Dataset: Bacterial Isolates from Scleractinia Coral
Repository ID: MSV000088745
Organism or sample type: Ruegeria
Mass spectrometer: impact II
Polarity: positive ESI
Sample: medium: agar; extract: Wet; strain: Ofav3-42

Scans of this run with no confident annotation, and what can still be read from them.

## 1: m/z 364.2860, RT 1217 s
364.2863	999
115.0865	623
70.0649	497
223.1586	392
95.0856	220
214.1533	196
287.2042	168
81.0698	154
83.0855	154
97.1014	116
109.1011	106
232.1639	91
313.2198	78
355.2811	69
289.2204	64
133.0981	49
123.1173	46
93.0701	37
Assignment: Fragments with one fitting formula: 123.1173 C9H15+, 115.0865 C5H11N2O+, 109.1011 C8H13+, 97.1014 C7H13+, 95.0856 C7H11+, 93.0701 C7H9+, 83.0855 C6H11+, 81.0698 C6H9+, 70.0649 C4H8N+.

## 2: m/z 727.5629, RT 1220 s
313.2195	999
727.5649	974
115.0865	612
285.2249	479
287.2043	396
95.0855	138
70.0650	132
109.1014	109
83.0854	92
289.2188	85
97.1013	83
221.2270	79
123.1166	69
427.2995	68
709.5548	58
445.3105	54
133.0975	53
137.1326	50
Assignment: Fragments with one fitting formula: 137.1326 C10H17+, 123.1166 C9H15+, 115.0865 C5H11N2O+, 109.1014 C8H13+, 97.1013 C7H13+, 95.0855 C7H11+, 83.0854 C6H11+, 70.0650 C4H8N+.

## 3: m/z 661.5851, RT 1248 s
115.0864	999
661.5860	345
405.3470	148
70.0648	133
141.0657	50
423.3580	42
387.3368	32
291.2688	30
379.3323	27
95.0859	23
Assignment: Best ion formula, uncertain: C41H77N2O4+. Another ion of the same compound would help confirm this. Estimated probability 0.76.
Assigned peaks: 70.0648: C4H8N+; 115.0864: C5H11N2O+; 141.0657: C6H9N2O2+; 405.3470: C25H45N2O2+; 423.3580: C25H47N2O3+; 661.5860: precursor

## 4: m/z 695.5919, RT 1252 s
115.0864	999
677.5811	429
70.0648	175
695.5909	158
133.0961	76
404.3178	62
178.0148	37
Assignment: Losses from the precursor: H2O to 677.5811. Fragments with one fitting formula: 133.0961 C5H13N2O2+, 115.0864 C5H11N2O+, 70.0648 C4H8N+.

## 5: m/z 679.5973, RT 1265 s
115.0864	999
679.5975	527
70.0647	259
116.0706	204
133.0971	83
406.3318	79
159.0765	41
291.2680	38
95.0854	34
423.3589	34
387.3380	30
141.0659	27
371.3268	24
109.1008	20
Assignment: Likely formula C41H78N2O5 ([M+H]+, ion C41H79N2O5+). Likely class: Carboxylic acids and derivatives. Estimated probability 0.99.
Chance of each structure for C41H78N2O5 [M+H]+: CCCCCCCCC=CC(CCCCCCCCC(=O)NC(CCCN)C(=O)O)OC(=O)CCCCCCCCCCCCCCC: 30%; CCCCCCCCC=CCCCCCCCC(CC(=O)NC(CCCN)C(=O)O)OC(=O)CCCCCCCCCCCCCCC (in silico): 6%; not listed: 64%
Assigned peaks: 70.0647: C4H8N+; 115.0864: C5H11N2O+; 116.0706: C5H10NO2+; 133.0971: C5H13N2O2+; 159.0765: C6H11N2O3+; 406.3318: C25H44NO3+; 679.5975: precursor

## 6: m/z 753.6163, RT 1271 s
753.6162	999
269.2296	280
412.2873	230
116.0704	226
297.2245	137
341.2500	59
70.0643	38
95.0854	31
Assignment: Fragments with one fitting formula: 116.0704 C5H10NO2+, 95.0854 C7H11+, 70.0643 C4H8N+. Tentative formulas, best first: C44H85N2O5S+ (100% of fragment height).

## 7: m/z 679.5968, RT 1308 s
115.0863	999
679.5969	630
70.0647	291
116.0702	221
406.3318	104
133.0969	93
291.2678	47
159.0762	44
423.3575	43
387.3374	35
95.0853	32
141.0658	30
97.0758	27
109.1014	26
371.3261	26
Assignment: Likely formula C41H78N2O5 ([M+H]+, ion C41H79N2O5+). Likely class: Carboxylic acids and derivatives. Estimated probability 0.99.
Chance of each structure for C41H78N2O5 [M+H]+: CCCCCCCCC=CC(CCCCCCCCC(=O)NC(CCCN)C(=O)O)OC(=O)CCCCCCCCCCCCCCC: 30%; CCCCCCCCC=CCCCCCCCC(CC(=O)NC(CCCN)C(=O)O)OC(=O)CCCCCCCCCCCCCCC (in silico): 6%; not listed: 64%
Assigned peaks: 70.0647: C4H8N+; 115.0863: C5H11N2O+; 116.0702: C5H10NO2+; 133.0969: C5H13N2O2+; 159.0762: C6H11N2O3+; 291.2678: C20H35O+; 406.3318: C25H44NO3+; 423.3575: C25H47N2O3+; 679.5969: precursor

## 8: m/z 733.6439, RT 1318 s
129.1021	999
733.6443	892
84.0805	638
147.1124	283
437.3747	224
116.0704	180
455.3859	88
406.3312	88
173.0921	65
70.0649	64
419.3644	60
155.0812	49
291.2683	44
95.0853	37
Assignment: Likely formula C45H84N2O5 ([M+H]+, ion C45H85N2O5+). Estimated probability 0.86.
Chance of each structure for C45H84N2O5 [M+H]+: CCCCCCCCCC=CCCCCCCCC(=O)OC(C=CCCCCCCCCC)CCCCCCCCC(=O)NC(CCCN)C(=O)O: 50%; not listed: 50%
Assigned peaks: 70.0649: C4H8N+; 84.0805: C5H10N+; 116.0704: C5H10NO2+; 129.1021: C6H13N2O+; 147.1124: C6H15N2O2+; 155.0812: C7H11N2O2+; 173.0921: C7H13N2O3+; 291.2683: C20H35O+; 406.3312: C25H44NO3+; 419.3644: C26H47N2O2+; 437.3747: C26H49N2O3+; 455.3859: C26H51N2O4+; 733.6443: precursor

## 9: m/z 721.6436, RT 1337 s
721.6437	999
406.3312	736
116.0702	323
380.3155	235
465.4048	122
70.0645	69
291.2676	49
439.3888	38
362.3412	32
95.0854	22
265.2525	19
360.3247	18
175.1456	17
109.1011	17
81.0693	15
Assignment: Likely formula C44H84N2O5 ([M+H]+, ion C44H85N2O5+). Likely class: Carboxylic acids and derivatives. This scan alone may not settle the call. Estimated probability 0.88.
Chance of each structure for C44H84N2O5 [M+H]+: CCCCCCCCCC=CCCCCCCCC(=O)OC(CCCCCCCCCCC)CCCCCCCC(=O)NC(CCCN)C(=O)O: 19%; CCCCCCCCCCC=CCCCC(CCCCCCCC(=O)NC(CCCN)C(=O)O)OC(=O)CCCCCCCCCCCCCC: 8%; CCCCCCCCC=CCCCC(CCCCCCCC(=O)NC(CCCN)C(=O)O)OC(=O)CCCCCCCCCCCCCCCC: 7%; CCCCCCCCCCC=CCCCCCC(CCCCCCCC(=O)NC(CCCN)C(=O)O)OC(=O)CCCCCCCCCCCC: 6%; CCCCCCCCCC=CCCCCCCCCCC(=O)OC(CCCCCCCCC)CCCCCCCC(=O)NC(CCCN)C(=O)O: 5%; not listed: 55%
Assigned peaks: 70.0645: C4H8N+; 116.0702: C5H10NO2+; 291.2676: C20H35O+; 362.3412: C24H44NO+; 380.3155: C23H42NO3+; 406.3312: C25H44NO3+; 439.3888: C26H51N2O3+; 465.4048: C28H53N2O3+; 721.6437: precursor

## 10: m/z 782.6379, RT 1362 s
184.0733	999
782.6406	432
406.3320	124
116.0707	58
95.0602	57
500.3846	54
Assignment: Fragments with one fitting formula: 116.0707 C5H10NO2+, 95.0602 C5H7N2+.

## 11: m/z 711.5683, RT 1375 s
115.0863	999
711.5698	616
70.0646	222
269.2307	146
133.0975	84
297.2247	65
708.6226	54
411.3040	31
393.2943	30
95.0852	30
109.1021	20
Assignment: Best ion formula, uncertain: C44H75N2O5+. Estimated probability 0.52.
Assigned peaks: 70.0646: C4H8N+; 115.0863: C5H11N2O+; 133.0975: C5H13N2O2+; 711.5698: precursor

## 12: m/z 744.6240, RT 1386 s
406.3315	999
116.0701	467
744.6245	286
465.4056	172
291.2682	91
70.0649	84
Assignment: Tentative formulas, best first: C43H87NO6P+ (100% of fragment height). Under C43H87NO6P+: fragment formulas: 465.4056 C26H58O4P+, 406.3315 C25H44NO3+, 291.2682 C20H35O+, 116.0701 C5H10NO2+, 70.0649 C4H8N+.

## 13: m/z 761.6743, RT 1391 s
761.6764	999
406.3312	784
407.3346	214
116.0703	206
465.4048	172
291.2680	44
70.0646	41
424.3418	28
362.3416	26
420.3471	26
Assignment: Fragments with one fitting formula: 116.0703 C5H10NO2+, 70.0646 C4H8N+.

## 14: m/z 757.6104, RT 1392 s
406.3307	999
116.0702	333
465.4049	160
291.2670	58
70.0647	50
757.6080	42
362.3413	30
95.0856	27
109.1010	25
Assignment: Best ion formula, uncertain: C44H82N2NaO6+. Another ion of the same compound would help confirm this. Estimated probability 0.56.
Assigned peaks: 70.0647: C4H8N+; 116.0702: C5H10NO2+; 757.6080: precursor

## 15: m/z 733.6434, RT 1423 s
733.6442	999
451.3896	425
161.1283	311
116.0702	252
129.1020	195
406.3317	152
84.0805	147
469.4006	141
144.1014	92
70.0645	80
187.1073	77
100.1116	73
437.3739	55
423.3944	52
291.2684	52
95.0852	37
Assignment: Best ion formula, uncertain: C45H85N2O5+. This scan alone may not settle the call. Estimated probability 0.68.
Chance of each structure for C45H84N2O5 [M+H]+: CCCCCCCCCC=CCCCCCCCC(=O)OC(C=CCCCCCCCCC)CCCCCCCCC(=O)NC(CCCN)C(=O)O: 26%; CCCCCCCC=CCCCC(CCCCCCCC(=O)NC(CCCN)C(=O)O)OC(=O)CCCCCCCC=CCCCCCCCCC (in silico): 4%; not listed: 70%
Assigned peaks: 70.0645: C4H8N+; 84.0805: C5H10N+; 95.0852: C7H11+; 100.1116: C6H14N+; 116.0702: C5H10NO2+; 129.1020: C6H13N2O+; 144.1014: C7H14NO2+; 161.1283: C7H17N2O2+; 187.1073: C8H15N2O3+; 291.2684: C20H35O+; 406.3317: C25H44NO3+; 423.3944: C26H51N2O2+; 437.3739: C26H49N2O3+; 451.3896: C27H51N2O3+; 469.4006: C27H53N2O4+; 733.6442: precursor
